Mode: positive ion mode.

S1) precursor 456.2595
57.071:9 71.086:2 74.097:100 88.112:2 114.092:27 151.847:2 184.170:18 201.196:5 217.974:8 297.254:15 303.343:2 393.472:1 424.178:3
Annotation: Fragments with one fitting formula: 114.092 C6H12NO+, 74.097 C4H12N+. No formula scored well. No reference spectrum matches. It comes off at 6.6 min.

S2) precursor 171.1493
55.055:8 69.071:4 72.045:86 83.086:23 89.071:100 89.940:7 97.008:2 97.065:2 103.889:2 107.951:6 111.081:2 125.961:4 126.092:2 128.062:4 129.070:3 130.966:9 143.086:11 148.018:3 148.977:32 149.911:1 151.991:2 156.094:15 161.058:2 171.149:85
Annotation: [M+H]+ of C9H18N2O; best candidate, uncertain: 3-Cyclohexyl-1,1-dimethylurea, CN(C)C(=O)NC1CCCCC1. Estimated probability 0.55. It comes off at 6.2 min.
Annotated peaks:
- 171.149 = precursor
- 89.071 = C3H9N2O+ loss of C6H10
- 83.086 = C6H11+ loss of C3H8N2O
- 72.045 = C3H6NO+ loss of C6H13N
- 55.055 = C4H7+
Possible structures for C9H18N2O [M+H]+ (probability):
- 3-Cyclohexyl-1,1-dimethylurea, CN(C)C(=O)NC1CCCCC1: 0.55
- other: 0.45

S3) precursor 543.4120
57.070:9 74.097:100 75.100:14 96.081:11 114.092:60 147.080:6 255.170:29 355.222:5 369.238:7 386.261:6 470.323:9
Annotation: Fragments with one fitting formula: 114.092 C6H12NO+, 96.081 C6H10N+, 74.097 C4H12N+, 57.070 C4H9+. Candidate ion formulas, none certain: C28H55N4O6+ (64% of fragment height). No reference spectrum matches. It comes off at 6.9 min.

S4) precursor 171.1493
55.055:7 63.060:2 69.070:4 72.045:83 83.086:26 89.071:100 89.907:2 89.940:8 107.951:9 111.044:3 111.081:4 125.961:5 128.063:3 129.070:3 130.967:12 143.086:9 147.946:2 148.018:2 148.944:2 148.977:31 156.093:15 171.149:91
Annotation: [M+H]+ of C9H18N2O; best candidate, uncertain: 3-Cyclohexyl-1,1-dimethylurea, CN(C)C(=O)NC1CCCCC1. Estimated probability 0.55. It comes off at 6.7 min.
Annotated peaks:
- 171.149 = precursor
- 111.081 = C7H11O+ loss of C2H8N2
- 89.071 = C3H9N2O+ loss of C6H10
- 83.086 = C6H11+ loss of C3H8N2O
- 72.045 = C3H6NO+ loss of C6H13N
- 69.070 = C5H9+
- 55.055 = C4H7+
Possible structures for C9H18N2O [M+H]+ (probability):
- 3-Cyclohexyl-1,1-dimethylurea, CN(C)C(=O)NC1CCCCC1: 0.55
- other: 0.45

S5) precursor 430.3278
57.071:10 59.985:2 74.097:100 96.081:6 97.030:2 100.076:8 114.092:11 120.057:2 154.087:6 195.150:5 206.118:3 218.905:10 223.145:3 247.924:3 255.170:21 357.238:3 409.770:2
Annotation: Best ion formula, uncertain: C22H44N3O5+. This ion alone may not settle the call. Estimated probability 0.62. It comes off at 6.9 min.
Annotated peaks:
- 195.150 = C11H19N2O+
- 154.087 = C8H12NO2+
- 114.092 = C6H12NO+
- 100.076 = C5H10NO+
- 96.081 = C6H10N+
- 74.097 = C4H12N+
- 57.071 = C4H9+

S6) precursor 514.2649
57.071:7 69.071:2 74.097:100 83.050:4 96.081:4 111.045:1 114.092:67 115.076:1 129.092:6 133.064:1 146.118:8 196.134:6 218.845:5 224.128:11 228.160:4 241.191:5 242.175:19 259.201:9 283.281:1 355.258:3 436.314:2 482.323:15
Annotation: Fragments with one fitting formula: 146.118 C7H16NO2+, 129.092 C7H13O2+, 114.092 C6H12NO+, 74.097 C4H12N+. No formula scored well. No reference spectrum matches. It comes off at 6.2 min.

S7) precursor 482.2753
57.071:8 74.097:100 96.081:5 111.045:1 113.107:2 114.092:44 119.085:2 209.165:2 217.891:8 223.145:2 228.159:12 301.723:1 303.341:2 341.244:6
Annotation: Fragments with one fitting formula: 114.092 C6H12NO+, 74.097 C4H12N+, 57.071 C4H9+. No formula scored well. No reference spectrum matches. It comes off at 6.1 min.

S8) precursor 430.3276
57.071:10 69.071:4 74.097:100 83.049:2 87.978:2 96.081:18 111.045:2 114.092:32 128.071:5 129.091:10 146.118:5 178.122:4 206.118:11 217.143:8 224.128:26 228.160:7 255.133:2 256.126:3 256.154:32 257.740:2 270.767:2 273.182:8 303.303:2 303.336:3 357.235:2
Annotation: Fragments with one fitting formula: 128.071 C6H10NO2+, 114.092 C6H12NO+, 96.081 C6H10N+, 74.097 C4H12N+. No formula scored well. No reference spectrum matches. It comes off at 6.5 min.

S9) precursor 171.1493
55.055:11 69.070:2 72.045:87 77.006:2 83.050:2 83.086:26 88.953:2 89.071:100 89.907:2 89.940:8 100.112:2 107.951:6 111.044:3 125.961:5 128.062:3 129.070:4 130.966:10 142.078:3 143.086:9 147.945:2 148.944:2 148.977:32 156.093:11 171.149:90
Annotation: [M+H]+ of C9H18N2O; best candidate, uncertain: 3-Cyclohexyl-1,1-dimethylurea, CN(C)C(=O)NC1CCCCC1. Estimated probability 0.55. It comes off at 6.6 min.
Annotated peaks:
- 171.149 = precursor
- 89.071 = C3H9N2O+ loss of C6H10
- 83.086 = C6H11+ loss of C3H8N2O
- 72.045 = C3H6NO+ loss of C6H13N
- 55.055 = C4H7+
Possible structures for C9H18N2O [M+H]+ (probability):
- 3-Cyclohexyl-1,1-dimethylurea, CN(C)C(=O)NC1CCCCC1: 0.55
- other: 0.45

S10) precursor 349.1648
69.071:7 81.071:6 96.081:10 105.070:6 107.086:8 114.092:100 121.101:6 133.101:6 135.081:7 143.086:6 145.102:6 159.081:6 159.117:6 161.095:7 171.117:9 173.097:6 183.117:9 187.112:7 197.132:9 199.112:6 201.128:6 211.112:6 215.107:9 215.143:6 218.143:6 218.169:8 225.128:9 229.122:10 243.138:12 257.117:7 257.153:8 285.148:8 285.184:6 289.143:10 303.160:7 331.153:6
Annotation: C19H25O6+; most likely C19H24O6 as [M+H]+. No structure assigned. Some main peaks are unassigned, so the spectrum may be mixed. It comes off at 6.8 min.

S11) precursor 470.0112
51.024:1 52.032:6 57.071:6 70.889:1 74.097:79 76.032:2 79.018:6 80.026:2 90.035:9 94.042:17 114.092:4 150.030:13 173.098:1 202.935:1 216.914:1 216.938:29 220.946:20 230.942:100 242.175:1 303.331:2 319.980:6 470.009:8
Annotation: Fragments with one fitting formula: 150.030 C6H4N3O2+, 90.035 C6H4N+, 79.018 C5H3O+, 74.097 C4H12N+. No formula scored well. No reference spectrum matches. It comes off at 6.6 min.

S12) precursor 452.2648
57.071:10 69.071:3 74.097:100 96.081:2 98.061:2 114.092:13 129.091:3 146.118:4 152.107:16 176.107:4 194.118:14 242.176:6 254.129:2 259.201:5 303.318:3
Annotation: Candidate ion formulas, none certain: C24H38NO7+ (67% of fragment height). Under C24H38NO7+: main product ions: 242.176 C13H24NO3+, 194.118 C11H16NO2+, 176.107 C11H14NO+, 152.107 C9H14NO+, 57.071 C4H9+. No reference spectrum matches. It comes off at 6.2 min.

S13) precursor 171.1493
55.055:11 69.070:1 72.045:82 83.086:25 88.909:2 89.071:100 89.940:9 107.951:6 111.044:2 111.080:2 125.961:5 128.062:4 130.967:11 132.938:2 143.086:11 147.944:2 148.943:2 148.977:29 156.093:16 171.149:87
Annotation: [M+H]+ of C9H18N2O; best candidate, uncertain: 3-Cyclohexyl-1,1-dimethylurea, CN(C)C(=O)NC1CCCCC1. Estimated probability 0.55. It comes off at 6.4 min.
Annotated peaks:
- 171.149 = precursor
- 89.071 = C3H9N2O+ loss of C6H10
- 83.086 = C6H11+ loss of C3H8N2O
- 72.045 = C3H6NO+ loss of C6H13N
- 55.055 = C4H7+
Possible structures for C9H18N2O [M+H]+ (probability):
- 3-Cyclohexyl-1,1-dimethylurea, CN(C)C(=O)NC1CCCCC1: 0.55
- other: 0.45

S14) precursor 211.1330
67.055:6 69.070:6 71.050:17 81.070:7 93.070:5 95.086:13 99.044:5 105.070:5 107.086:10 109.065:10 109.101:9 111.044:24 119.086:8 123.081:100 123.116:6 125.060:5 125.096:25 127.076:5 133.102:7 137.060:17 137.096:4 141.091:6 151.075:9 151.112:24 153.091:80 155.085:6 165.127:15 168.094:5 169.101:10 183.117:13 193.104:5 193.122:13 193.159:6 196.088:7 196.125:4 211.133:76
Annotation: C12H19O3+; most likely C12H18O3 as [M+H]+. No structure assigned. Estimated probability 0.74. It comes off at 6.3 min.
Annotated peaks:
- 211.133 = precursor
- 193.122 = C12H17O2+ loss of H2O
- 165.127 = C11H17O+ loss of CH2O2
- 153.091 = C9H13O2+ loss of C3H6O
- 151.112 = C10H15O+ loss of C2H4O2
- 151.075 = C9H11O2+ loss of C3H8O
- 141.091 = C8H13O2+ loss of C4H6O
- 137.096 = C9H13O+ loss of C3H6O2
- 137.060 = C8H9O2+ loss of C4H10O
- 133.102 = C10H13+ loss of C2H6O3
- 127.076 = C7H11O2+ loss of C5H8O
- 125.096 = C8H13O+ loss of C4H6O2
- 125.060 = C7H9O2+ loss of C5H10O
- 123.116 = C9H15+ loss of C3H4O3
- 123.081 = C8H11O+ loss of C4H8O2
- 119.086 = C9H11+ loss of C3H8O3
- 111.044 = C6H7O2+
- 109.101 = C8H13+
- 109.065 = C7H9O+
- 107.086 = C8H11+
- 105.070 = C8H9+
- 99.044 = C5H7O2+
- 95.086 = C7H11+
- 93.070 = C7H9+
- 81.070 = C6H9+
- 71.050 = C4H7O+
- 69.070 = C5H9+
- 67.055 = C5H7+

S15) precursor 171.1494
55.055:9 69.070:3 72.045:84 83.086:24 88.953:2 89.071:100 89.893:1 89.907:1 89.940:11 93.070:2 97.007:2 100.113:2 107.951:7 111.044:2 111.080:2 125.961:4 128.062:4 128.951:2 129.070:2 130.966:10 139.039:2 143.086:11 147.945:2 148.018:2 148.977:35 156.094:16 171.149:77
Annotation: [M+H]+ of C9H18N2O; best candidate, uncertain: 3-Cyclohexyl-1,1-dimethylurea, CN(C)C(=O)NC1CCCCC1. Estimated probability 0.55. It comes off at 6.8 min.
Annotated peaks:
- 171.149 = precursor
- 89.071 = C3H9N2O+ loss of C6H10
- 83.086 = C6H11+ loss of C3H8N2O
- 72.045 = C3H6NO+ loss of C6H13N
- 55.055 = C4H7+
Possible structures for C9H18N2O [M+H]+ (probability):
- 3-Cyclohexyl-1,1-dimethylurea, CN(C)C(=O)NC1CCCCC1: 0.55
- other: 0.45

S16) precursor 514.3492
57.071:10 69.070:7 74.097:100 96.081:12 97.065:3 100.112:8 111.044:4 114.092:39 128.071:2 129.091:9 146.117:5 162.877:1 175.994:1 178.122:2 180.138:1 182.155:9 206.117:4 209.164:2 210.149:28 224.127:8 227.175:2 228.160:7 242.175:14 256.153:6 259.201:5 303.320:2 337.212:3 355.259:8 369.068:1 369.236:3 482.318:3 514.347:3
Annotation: Tentatively COC(=O)CCCCCNC(=O)CCCCCNC(=O)CCCCCNC(=O)CCCCC(=O)OC or a related isomer (C26H47N3O7, [M+H]+). Class: Fatty Acyls. Estimated probability 0.52. It comes off at 6.1 min.
Annotated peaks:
- 514.347 = precursor
- 242.175 = C13H24NO3+
- 228.160 = C12H22NO3+
- 210.149 = C12H20NO2+
- 182.155 = C11H20NO+
- 146.117 = C7H16NO2+
- 129.091 = C7H13O2+
- 114.092 = C6H12NO+
- 111.044 = C6H7O2+
- 100.112 = C6H14N+
- 96.081 = C6H10N+
- 74.097 = C4H12N+
- 69.070 = C5H9+
- 57.071 = C4H9+
Possible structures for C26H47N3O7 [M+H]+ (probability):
- COC(=O)CCCCCNC(=O)CCCCCNC(=O)CCCCCNC(=O)CCCCC(=O)OC: 0.35
- other: 0.65

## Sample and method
Source given for the study: environmental samples
Instrument: Q Exactive HF
Preparation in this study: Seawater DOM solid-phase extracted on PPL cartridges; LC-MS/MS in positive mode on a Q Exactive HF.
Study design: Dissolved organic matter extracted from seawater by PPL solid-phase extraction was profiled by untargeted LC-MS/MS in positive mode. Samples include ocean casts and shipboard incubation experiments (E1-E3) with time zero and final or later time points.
Setting: ocean cast 43
Method: LC-MS/MS positive mode, Q Exactive HF
Material: seawater dissolved organic matter
Extract: PPL solid-phase extraction
Study: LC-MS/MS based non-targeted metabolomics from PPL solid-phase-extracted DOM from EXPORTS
Tags: DOM, LC-MS/MS
